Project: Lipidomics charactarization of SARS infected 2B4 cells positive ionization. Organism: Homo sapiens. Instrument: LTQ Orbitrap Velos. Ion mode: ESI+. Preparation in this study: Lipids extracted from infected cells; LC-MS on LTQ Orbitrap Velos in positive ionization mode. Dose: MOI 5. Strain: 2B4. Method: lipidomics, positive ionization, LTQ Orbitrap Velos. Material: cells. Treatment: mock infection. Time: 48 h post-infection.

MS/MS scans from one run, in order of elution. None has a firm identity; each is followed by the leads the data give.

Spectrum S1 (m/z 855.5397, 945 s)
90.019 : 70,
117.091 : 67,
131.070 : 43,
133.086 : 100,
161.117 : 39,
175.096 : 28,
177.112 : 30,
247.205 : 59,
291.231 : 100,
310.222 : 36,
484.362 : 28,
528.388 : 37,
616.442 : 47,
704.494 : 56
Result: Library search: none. No formula scored well. Small ions: 161.117 C8H17O3+, 133.086 C6H13O3+, 131.070 C6H11O3+, 117.091 C6H13O2+. Often a marker: 133.086 (polyethylene glycol unit); isomers are possible.

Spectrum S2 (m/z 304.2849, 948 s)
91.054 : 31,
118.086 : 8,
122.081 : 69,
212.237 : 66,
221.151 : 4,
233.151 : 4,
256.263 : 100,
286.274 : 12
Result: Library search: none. Ranked ion formulas (unconfirmed): C17H38NO3+ 0.77. The first would be C17H37NO3 as [M+H]+. Losses from the precursor: H2O to 286.274. Small ions: 122.081 C4H12NO3+, 118.086 C5H12NO2+, 91.054 C7H7+. Often a marker: 91.054 (benzyl or tropylium); isomers are possible.

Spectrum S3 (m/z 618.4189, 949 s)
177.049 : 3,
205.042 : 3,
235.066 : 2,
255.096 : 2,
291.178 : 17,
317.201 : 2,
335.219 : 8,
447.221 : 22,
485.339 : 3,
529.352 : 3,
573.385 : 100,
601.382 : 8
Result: The ion is C32H60NO10+. This scan alone may not settle the call.
